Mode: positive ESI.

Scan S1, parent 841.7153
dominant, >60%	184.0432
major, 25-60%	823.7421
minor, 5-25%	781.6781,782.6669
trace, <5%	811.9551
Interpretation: Probably SM 44:2;O2, C49H97N2O6P, as [M+H]+. A better scan would help confirm this. (p = 0.76). Elutes at 24.2 min.

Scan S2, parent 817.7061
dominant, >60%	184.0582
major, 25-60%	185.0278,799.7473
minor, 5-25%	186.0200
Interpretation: Tentative composition C47H96N2O6P+. The selected precursor is its M+2 isotope peak. Elutes at 24.2 min.

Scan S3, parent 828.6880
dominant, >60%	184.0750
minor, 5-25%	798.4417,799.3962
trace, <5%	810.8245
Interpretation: Likely formula C48H94NO7P ([M+H]+, ion C48H95NO7P+). A better scan would help confirm this. (p = 0.71). Elutes at 24.3 min.
Annotated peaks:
- 184.0750 C12H10NO+

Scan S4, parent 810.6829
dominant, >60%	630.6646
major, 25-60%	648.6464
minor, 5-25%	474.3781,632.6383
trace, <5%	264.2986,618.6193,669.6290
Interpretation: Tentatively the lipid HexCer 42:2;O2 (C48H91NO8, [M+H]+). A better scan would help confirm this. (p = 0.65). Elutes at 24.3 min.
Annotated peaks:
- 474.3781 C26H52NO6+
- 618.6193 C41H80NO2+ loss of C7H12O6
- 648.6464 C46H82N+ loss of C2H10O8

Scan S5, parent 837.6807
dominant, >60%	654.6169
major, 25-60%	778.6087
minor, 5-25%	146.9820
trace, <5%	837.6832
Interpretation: Probably SM 42:1;O2, C47H95N2O6P, as [M+Na]+. (p = 0.83). Elutes at 24.3 min.
Annotated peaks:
- 146.9820 C2H5NaO4P+
- 778.6087 C44H86NNaO6P+ loss of C3H9N
- 837.6832 C47H95N2NaO6P+ precursor

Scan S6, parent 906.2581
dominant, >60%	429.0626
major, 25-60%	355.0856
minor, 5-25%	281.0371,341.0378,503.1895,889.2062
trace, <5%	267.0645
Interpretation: Reads as siloxane background ion. A better scan would help confirm this. (p = 0.93). Elutes at 24.3 min.

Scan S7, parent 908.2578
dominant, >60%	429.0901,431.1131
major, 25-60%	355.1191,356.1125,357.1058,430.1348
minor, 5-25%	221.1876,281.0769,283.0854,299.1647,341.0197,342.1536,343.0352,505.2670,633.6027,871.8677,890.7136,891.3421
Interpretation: Reads as siloxane background ion. A better scan would help confirm this. (p = 0.93). Elutes at 24.3 min.

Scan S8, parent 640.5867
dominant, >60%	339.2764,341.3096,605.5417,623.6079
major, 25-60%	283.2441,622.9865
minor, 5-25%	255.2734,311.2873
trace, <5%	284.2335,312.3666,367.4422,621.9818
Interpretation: Composition C39H78NO5+; not identified further. Elutes at 24.4 min.

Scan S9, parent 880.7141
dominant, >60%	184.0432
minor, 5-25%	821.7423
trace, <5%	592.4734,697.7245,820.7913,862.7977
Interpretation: Tentative composition C52H99NO7P+. (p = 0.56). Elutes at 24.4 min.

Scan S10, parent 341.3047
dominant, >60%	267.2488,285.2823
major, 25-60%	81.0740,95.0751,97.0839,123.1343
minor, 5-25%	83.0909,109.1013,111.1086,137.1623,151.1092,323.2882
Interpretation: Tentative composition C21H41O3+. A better scan would help confirm this. Elutes at 24.4 min.

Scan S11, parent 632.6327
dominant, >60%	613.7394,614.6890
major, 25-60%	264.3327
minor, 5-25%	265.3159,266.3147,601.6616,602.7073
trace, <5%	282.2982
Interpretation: Reads as inorganic or metal-containing ion. A better scan would help confirm this. (p = 0.78). Elutes at 24.5 min.

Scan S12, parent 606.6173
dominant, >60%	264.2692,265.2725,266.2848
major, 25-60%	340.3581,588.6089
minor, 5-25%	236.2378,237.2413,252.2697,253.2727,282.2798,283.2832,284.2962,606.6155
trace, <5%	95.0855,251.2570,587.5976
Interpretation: Likely formula C40H79NO2 ([M+H]+, ion C40H80NO2+). (p = 0.74). Elutes at 24.6 min.
Chance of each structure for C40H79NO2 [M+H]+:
- 41% N-[(E,2S,3R)-3-hydroxyoctadec-4-en-2-yl]docosanamide, CCCCCCCCCCCCCC=CC(O)C(C)NC(=O)CCCCCCCCCCCCCCCCCCCCC
- 59% other
Annotated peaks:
- 236.2378 C16H30N+
- 252.2697 C17H34N+
- 264.2692 C18H34N+
- 266.2848 C18H36N+
- 282.2798 C18H36NO+
- 284.2962 C18H38NO+
- 340.3581 C22H46NO+
- 588.6089 C40H78NO+ loss of H2O
- 606.6155 C40H80NO2+ precursor

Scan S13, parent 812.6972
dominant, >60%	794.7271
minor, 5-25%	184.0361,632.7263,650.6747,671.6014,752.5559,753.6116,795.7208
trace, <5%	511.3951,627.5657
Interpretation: Tentative composition C48H94NO8+. A better scan would help confirm this. Much of the strong signal is not assigned to this ion. Elutes at 24.6 min.

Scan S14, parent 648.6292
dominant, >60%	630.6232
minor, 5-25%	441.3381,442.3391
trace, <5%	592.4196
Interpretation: Tentative composition C42H82NO3+. Elutes at 24.7 min.

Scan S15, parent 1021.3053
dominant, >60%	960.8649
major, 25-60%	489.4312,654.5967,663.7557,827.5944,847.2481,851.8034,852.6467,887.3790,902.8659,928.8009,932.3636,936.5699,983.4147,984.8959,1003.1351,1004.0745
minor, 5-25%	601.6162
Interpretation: Tentative composition C47H54N2NaO22+. This ion alone may not settle the call. Elutes at 24.7 min.

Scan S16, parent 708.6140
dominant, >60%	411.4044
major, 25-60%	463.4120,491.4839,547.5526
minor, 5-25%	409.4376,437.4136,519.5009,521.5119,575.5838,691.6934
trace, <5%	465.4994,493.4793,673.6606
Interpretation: Composition C43H82NO6+; not identified further. A better scan would help confirm this. Elutes at 24.7 min.

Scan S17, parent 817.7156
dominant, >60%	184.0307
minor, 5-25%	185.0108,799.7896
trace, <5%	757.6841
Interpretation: Tentative composition C47H98N2O6P+. This ion alone may not settle the call. Elutes at 24.8 min.

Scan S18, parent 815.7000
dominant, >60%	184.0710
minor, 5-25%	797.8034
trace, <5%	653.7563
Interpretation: Tentative composition C47H96N2O6P+. Much of the strong signal is not assigned to this ion. Elutes at 24.8 min.

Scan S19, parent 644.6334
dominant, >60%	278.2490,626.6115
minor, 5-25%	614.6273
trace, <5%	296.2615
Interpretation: Composition C43H82NO2+; not identified further. A better scan would help confirm this. Much of the strong signal is not assigned to this ion. Elutes at 24.8 min.

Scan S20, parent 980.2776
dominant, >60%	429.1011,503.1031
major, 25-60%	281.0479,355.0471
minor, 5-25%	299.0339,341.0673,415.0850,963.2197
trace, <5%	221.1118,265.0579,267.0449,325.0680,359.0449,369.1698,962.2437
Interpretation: Likely formula C45H51NO22 ([M+Na]+, ion C45H51NNaO22+). A better scan would help confirm this. (p = 0.93). Elutes at 24.8 min.
Annotated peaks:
- 281.0479 C7H14NaO10+
- 341.0673 C18H13O7+
- 355.0471 C9H16NaO13+
- 415.0850 C15H20NaO12+

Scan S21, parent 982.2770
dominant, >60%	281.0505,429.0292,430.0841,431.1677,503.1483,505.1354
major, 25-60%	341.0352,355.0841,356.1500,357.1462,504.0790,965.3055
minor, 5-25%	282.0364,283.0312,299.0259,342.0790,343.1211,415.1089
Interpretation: Tentative composition C43H52NO25+. A better scan would help confirm this. (p = 0.69). Elutes at 24.8 min.
Annotated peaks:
- 281.0505 C9H13O10+
- 282.0364 C12H10O8+•
- 283.0312 C11H9NO8+•
- 299.0259 C8H11O12+
- 341.0352 C10H13O13+
- 343.1211 C22H17NO3+•
- 355.0841 C22H13NO4+•
- 356.1500 C20H22NO5+
- 415.1089 C14H23O14+
- 429.0292 C16H13O14+
- 430.0841 C13H20NO15+
- 431.1677 C33H21N+•
- 503.1483 C32H23O6+
- 505.1354 C24H25O12+

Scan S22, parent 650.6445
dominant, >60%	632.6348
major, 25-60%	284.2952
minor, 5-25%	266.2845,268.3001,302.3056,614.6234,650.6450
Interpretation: Tentatively the lipid Cer 42:1;O2 (C42H83NO3, [M+H]+). (p = 0.67). Elutes at 24.8 min.
Annotated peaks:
- 266.2845 C18H36N+
- 268.3001 C18H38N+
- 284.2952 C18H38NO+
- 302.3056 C18H40NO2+
- 614.6234 C42H80NO+ loss of 2 H2O
- 632.6348 C42H82NO2+ loss of H2O
- 650.6450 C42H84NO3+ precursor

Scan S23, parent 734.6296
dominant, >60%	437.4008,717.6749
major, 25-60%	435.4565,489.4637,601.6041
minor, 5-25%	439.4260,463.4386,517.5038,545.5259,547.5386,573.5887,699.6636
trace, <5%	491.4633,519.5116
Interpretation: Composition C45H84NO6+; not identified further. A better scan would help confirm this. Elutes at 24.9 min.

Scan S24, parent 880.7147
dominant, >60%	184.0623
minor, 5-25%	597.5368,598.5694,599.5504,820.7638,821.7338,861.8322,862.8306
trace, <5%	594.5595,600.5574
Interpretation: Tentative composition C52H99NO7P+. A better scan would help confirm this. Elutes at 24.9 min.

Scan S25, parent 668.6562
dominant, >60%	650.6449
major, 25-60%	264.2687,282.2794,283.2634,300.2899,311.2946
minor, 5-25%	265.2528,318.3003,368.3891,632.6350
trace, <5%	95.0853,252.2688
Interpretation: Probably Cer 42:0;O3, C42H85NO4, as [M+H]+. (p = 0.71). Elutes at 24.9 min.
Annotated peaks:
- 252.2688 C17H34N+
- 264.2687 C18H34N+
- 265.2528 C18H33O+
- 282.2794 C18H36NO+
- 283.2634 C18H35O2+
- 300.2899 C18H38NO2+
- 311.2946 C20H39O2+
- 318.3003 C18H40NO3+
- 368.3891 C24H50NO+
- 632.6350 C42H82NO2+ loss of 2 H2O
- 650.6449 C42H84NO3+ loss of H2O

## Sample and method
Source: Homo sapiens
Mass spectrometer: LTQ Velos ETD
Study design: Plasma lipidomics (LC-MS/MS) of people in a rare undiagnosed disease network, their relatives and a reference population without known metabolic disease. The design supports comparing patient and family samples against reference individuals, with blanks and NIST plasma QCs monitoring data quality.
Material: blood plasma
Clinical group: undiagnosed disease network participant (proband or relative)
Method: LC-MS/MS lipidomics positive mode
Project: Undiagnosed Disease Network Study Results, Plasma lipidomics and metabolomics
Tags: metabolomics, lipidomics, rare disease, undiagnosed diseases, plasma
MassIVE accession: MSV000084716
